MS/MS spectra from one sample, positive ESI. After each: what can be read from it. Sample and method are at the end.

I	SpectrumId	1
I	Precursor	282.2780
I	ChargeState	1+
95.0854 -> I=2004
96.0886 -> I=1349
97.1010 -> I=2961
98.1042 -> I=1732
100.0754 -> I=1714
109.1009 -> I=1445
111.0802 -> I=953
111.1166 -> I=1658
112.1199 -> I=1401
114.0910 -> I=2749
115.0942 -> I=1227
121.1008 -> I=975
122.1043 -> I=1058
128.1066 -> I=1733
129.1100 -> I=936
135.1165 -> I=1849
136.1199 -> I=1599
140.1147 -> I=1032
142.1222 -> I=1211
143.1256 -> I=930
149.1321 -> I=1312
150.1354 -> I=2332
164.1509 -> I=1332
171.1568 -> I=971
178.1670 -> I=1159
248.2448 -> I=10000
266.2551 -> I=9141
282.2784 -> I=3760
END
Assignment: The ion is C18H36NO+. Some main peaks are unassigned, so the spectrum may be mixed. Retention 33.0 min.

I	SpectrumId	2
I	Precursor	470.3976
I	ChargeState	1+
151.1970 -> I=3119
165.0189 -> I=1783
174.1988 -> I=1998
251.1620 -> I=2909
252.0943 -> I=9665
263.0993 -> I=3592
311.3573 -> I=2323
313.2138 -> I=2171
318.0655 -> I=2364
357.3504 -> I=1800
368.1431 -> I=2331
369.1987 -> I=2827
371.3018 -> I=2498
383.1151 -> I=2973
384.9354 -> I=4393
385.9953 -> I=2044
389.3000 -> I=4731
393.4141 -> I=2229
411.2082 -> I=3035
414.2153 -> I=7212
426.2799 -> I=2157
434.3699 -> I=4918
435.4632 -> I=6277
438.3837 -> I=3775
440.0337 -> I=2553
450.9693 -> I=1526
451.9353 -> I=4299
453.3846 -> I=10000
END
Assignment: Ion formula probably C31H52NO2+. A better scan would help confirm this. Retention 33.5 min.

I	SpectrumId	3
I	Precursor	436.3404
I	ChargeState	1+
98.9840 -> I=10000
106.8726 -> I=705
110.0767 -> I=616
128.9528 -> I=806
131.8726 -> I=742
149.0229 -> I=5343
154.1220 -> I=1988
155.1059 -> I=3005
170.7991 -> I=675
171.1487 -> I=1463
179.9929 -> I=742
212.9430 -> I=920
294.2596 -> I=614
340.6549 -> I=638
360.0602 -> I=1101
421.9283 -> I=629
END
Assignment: Ion formula probably C26H46NO4+. A better scan would help confirm this. Retention 34.1 min.

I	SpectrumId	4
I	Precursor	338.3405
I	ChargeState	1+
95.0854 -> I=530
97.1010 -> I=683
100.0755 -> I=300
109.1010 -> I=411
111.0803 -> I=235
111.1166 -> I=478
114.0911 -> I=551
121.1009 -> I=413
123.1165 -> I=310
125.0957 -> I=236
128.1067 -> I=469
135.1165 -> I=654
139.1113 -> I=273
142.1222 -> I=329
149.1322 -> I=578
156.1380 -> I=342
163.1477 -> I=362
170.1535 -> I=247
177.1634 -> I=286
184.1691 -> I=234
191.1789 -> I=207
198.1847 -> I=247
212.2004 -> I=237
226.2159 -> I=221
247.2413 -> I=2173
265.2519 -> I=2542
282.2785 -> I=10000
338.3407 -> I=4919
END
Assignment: Likely formula C22H43NO ([M+H]+, ion C22H44NO+). Retention 32.8 min.
Peak formulas, by exact mass: 95.0854: C7H11+; 97.1010: C7H13+; 109.1010: C8H13+; 111.1166: C8H15+; 114.0911: C6H12NO+; 121.1009: C9H13+; 128.1067: C7H14NO+; 135.1165: C10H15+; 149.1322: C11H17+; 265.2519: C18H33O+ (loss of C4H11N); 282.2785: C18H36NO+ (loss of C4H8); 338.3407: C22H44NO+ precursor
Chance of each structure for C22H43NO [M+H]+: N-tert-butyloctadec-9-enamide, CCCCCCCCC=CCCCCCCCC(=O)NC(C)(C)C, p=12%; something else, p=88%

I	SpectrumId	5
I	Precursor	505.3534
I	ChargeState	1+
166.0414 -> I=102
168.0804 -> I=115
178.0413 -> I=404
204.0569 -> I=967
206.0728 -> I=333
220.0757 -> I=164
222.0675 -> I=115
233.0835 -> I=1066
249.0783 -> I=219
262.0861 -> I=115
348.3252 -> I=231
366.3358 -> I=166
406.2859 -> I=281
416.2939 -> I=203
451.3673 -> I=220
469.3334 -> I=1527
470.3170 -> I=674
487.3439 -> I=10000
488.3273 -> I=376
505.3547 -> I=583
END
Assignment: Ion formula probably C30H50ClN2O2+. This ion alone may not settle the call. Retention 33.6 min.
Peak formulas, by exact mass: 178.0413: C10H9ClN+; 204.0569: C12H11ClN+; 233.0835: C13H14ClN2+; 469.3334: C30H46ClN2+ (loss of 2 H2O); 470.3170: C30H45ClNO+ (loss of H2O + NH3); 487.3439: C30H48ClN2O+ (loss of H2O); 505.3547: C30H50ClN2O2+ precursor

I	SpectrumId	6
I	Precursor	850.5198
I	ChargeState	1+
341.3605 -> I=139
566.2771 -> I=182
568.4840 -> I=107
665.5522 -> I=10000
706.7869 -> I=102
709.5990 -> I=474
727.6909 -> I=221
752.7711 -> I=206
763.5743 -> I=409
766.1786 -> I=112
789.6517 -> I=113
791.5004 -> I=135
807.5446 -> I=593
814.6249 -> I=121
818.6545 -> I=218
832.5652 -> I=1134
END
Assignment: The ion is C46H77NO11P+. A better scan would help confirm this. Retention 34.2 min.

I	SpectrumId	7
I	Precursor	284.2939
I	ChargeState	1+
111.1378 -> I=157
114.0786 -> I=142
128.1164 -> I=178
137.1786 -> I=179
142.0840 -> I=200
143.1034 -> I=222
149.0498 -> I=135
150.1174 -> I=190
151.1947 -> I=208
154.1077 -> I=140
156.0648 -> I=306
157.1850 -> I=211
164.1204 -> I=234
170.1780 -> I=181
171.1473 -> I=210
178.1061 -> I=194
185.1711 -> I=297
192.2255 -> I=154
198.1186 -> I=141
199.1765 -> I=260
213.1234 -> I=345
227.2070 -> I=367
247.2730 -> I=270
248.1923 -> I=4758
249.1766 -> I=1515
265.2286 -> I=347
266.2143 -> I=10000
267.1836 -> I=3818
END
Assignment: Ion formula probably C18H38NO+. Some main peaks are unassigned, so the spectrum may be mixed. Retention 34.1 min.

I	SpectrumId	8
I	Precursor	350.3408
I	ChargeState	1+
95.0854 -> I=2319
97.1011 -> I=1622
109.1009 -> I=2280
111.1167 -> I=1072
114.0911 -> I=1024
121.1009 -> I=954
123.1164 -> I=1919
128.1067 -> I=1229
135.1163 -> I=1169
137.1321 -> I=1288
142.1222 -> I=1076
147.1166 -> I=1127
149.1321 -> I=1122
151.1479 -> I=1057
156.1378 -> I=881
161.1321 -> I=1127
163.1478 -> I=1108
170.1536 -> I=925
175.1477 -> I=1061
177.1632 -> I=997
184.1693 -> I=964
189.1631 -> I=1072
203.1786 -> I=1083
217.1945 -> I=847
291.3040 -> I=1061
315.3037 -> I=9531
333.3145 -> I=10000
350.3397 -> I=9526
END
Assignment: Tentatively the lipid FA 23:2 amide (C23H43NO, [M+H]+). Retention 33.3 min.
Peak formulas, by exact mass: 95.0854: C7H11+; 97.1011: C7H13+; 109.1009: C8H13+; 111.1167: C8H15+; 114.0911: C6H12NO+; 121.1009: C9H13+; 123.1164: C9H15+; 128.1067: C7H14NO+; 135.1163: C10H15+; 137.1321: C10H17+; 142.1222: C8H16NO+; 147.1166: C11H15+; 149.1321: C11H17+; 151.1479: C11H19+; 156.1378: C9H18NO+; 161.1321: C12H17+; 163.1478: C12H19+; 170.1536: C10H20NO+; 175.1477: C13H19+; 177.1632: C13H21+; 184.1693: C11H22NO+; 189.1631: C14H21+; 291.3040: C21H39+ (loss of C2H5NO); 315.3037: C23H39+ (loss of H2O + NH3); 333.3145: C23H41O+ (loss of NH3); 350.3397: C23H44NO+ precursor

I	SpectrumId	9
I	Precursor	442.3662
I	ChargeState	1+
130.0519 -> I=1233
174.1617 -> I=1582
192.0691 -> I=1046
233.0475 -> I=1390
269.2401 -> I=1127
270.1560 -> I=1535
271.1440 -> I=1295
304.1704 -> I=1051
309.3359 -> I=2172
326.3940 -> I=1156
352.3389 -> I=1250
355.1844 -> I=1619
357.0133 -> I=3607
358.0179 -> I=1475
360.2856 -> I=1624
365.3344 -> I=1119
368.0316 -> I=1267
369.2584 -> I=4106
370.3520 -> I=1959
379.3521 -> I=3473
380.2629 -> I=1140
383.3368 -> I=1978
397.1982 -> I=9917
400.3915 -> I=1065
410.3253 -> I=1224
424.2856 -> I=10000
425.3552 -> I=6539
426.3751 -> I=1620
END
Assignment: Ion formula probably C29H48NO2+. A better scan would help confirm this. Some main peaks are unassigned, so the spectrum may be mixed. Retention 33.3 min.

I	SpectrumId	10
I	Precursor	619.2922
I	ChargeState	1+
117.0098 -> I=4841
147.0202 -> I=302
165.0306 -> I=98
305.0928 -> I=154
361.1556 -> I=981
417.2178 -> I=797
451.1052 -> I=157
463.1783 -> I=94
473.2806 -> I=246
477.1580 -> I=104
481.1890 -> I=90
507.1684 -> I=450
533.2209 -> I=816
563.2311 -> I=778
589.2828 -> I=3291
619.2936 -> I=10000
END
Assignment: Candidate ion formulas, none certain: C33H49O7P2+, score 0.24. Neutral losses: CH2O to 589.2828, C4H8 to 563.2311. Retention 32.7 min.

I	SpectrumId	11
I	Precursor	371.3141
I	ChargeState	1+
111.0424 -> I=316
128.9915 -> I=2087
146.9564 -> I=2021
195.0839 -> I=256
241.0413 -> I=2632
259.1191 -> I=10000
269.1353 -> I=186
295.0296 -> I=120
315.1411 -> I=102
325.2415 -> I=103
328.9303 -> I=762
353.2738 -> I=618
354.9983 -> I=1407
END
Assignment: The ion is C22H43O4+. A better scan would help confirm this. Some main peaks are unassigned, so the spectrum may be mixed. Retention 33.0 min.

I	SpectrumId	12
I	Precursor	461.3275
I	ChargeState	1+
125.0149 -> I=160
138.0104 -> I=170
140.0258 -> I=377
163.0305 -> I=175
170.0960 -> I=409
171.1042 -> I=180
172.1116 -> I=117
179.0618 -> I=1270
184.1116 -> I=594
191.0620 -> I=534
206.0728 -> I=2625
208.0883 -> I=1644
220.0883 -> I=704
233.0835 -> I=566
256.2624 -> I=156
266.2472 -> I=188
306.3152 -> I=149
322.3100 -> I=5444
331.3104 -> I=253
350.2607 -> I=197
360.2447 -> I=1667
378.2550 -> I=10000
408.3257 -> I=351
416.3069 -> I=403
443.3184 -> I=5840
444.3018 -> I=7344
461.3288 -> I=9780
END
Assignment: Candidate ion formulas, none certain: C28H46ClN2O+, score 0.58. The first would be C28H45ClN2O as [M+H]+. Assuming C28H46ClN2O+: main product ions: 444.3018 C28H43ClNO+, 443.3184 C28H44ClN2+, 416.3069 C27H43ClN+, 378.2550 C23H37ClNO+, 360.2447 C23H35ClN+, 322.3100 C21H40NO+, 233.0835 C13H14ClN2+, 220.0883 C13H15ClN+, 208.0883 C12H15ClN+, 206.0728 C12H13ClN+, 191.0620 C12H12Cl+, 184.1116 C13H14N+, 179.0618 C11H12Cl+, 170.0960 C12H12N+. Neutral losses: NH3 to 444.3018, H2O to 443.3184. Retention 32.9 min.

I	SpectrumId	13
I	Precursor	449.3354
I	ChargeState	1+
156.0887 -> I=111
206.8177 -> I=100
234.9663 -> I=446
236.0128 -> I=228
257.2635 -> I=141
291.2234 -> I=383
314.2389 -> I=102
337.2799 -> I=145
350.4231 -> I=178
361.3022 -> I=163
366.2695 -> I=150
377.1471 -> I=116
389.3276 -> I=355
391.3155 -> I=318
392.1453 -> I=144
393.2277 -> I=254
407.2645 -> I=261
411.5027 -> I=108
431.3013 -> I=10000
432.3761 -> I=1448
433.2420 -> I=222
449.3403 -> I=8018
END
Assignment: Candidate ion formulas, none certain: C26H45N2O4+, score 0.08. Retention 32.7 min.

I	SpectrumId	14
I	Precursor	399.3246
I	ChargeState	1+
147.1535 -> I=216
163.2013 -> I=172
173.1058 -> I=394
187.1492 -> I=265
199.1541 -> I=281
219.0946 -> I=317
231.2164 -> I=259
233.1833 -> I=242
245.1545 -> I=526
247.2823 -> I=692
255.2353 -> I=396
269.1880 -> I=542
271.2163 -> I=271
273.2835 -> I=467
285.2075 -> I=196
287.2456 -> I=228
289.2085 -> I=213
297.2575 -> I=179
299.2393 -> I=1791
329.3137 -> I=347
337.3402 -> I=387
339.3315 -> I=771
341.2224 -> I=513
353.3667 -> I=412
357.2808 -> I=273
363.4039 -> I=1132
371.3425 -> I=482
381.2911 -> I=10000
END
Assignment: Ion formula probably C27H43O2+. A better scan would help confirm this. Some main peaks are unassigned, so the spectrum may be mixed. Retention 34.3 min.

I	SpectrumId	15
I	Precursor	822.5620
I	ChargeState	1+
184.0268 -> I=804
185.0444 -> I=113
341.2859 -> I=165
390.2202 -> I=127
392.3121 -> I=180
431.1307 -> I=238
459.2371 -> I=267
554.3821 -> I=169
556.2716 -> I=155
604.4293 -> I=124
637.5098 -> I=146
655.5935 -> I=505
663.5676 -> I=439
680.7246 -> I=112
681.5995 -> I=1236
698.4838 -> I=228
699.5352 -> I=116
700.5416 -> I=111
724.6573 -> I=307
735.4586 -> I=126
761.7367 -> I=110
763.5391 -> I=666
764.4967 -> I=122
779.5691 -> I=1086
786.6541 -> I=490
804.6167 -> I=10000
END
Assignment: Ion formula probably C46H81NO9P+. A better scan would help confirm this. Some main peaks are unassigned, so the spectrum may be mixed. Retention 34.2 min.

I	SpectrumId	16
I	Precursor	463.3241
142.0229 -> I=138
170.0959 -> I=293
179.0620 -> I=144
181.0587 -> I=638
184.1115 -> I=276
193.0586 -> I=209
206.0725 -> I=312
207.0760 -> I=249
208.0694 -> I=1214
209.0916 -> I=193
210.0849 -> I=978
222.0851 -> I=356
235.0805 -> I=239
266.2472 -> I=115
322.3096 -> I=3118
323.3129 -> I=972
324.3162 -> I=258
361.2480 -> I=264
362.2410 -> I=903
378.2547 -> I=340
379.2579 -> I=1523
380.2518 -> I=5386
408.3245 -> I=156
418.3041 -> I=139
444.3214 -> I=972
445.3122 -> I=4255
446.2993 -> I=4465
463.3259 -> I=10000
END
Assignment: Candidate ion formulas, none certain: C23H44N4NaO4+, score 0.43. Neutral losses: NH3 to 446.2993. Small ions: 170.0959 C12H12N+. Retention 32.9 min.

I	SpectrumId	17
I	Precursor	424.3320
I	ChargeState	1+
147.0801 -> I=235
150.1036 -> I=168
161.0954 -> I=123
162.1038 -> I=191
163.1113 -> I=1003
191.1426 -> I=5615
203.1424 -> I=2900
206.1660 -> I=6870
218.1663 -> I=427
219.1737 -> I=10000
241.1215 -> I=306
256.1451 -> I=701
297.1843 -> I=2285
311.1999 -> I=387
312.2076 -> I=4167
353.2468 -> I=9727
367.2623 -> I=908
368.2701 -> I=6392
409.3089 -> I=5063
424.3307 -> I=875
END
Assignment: Candidate ion formulas, none certain: C25H47NO2P+, score 0.15; C27H42N3O+, score 0.14. Neutral losses: C4H8 to 368.2701. Small ions: 163.1113 C11H15O+. Retention 33.5 min.

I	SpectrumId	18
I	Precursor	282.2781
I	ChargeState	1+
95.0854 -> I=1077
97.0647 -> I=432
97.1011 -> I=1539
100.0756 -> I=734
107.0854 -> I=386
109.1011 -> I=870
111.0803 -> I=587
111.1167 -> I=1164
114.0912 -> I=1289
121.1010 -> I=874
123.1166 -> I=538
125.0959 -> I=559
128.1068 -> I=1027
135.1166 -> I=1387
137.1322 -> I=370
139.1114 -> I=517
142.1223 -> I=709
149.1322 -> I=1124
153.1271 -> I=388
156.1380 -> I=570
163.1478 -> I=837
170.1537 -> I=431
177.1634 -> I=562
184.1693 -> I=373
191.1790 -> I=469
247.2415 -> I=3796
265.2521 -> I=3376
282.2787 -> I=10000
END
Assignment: Tentatively the lipid FA 18:1 amide (C18H35NO, [M+H]+). Retention 33.4 min.
Peak formulas, by exact mass: 95.0854: C7H11+; 97.0647: C6H9O+; 97.1011: C7H13+; 100.0756: C5H10NO+; 107.0854: C8H11+; 109.1011: C8H13+; 111.0803: C7H11O+; 111.1167: C8H15+; 114.0912: C6H12NO+; 121.1010: C9H13+; 123.1166: C9H15+; 125.0959: C8H13O+; 128.1068: C7H14NO+; 135.1166: C10H15+; 137.1322: C10H17+; 139.1114: C9H15O+; 142.1223: C8H16NO+; 149.1322: C11H17+; 153.1271: C10H17O+; 156.1380: C9H18NO+; 170.1537: C10H20NO+; 184.1693: C11H22NO+ (loss of C7H14); 247.2415: C18H31+ (loss of H2O + NH3); 265.2521: C18H33O+ (loss of NH3); 282.2787: C18H36NO+ precursor

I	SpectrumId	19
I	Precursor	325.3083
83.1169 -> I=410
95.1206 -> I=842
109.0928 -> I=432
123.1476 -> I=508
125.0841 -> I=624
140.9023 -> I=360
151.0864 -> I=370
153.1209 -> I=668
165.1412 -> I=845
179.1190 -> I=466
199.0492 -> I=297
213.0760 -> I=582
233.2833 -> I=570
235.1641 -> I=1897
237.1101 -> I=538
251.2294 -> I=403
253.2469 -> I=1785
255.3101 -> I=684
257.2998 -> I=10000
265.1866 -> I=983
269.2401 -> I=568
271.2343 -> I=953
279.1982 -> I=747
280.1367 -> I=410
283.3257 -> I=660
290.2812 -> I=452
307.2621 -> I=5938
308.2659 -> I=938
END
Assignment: Ion formula probably C21H41O2+. A better scan would help confirm this. Some main peaks are unassigned, so the spectrum may be mixed. Retention 34.0 min.

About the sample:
Organism or sample type: Mus musculus
Instrument: LTQ Orbitrap Velos
Method: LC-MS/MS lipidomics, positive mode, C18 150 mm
Strain: C57BL/6J
Treatment: West Nile virus E218A mutant
Extract: MPLEx chloroform/methanol, lipid phase
Time: 6 days
Material: brain cortex
Dataset: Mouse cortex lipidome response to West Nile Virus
Tags: omics, lipidomics, WNV
Accession: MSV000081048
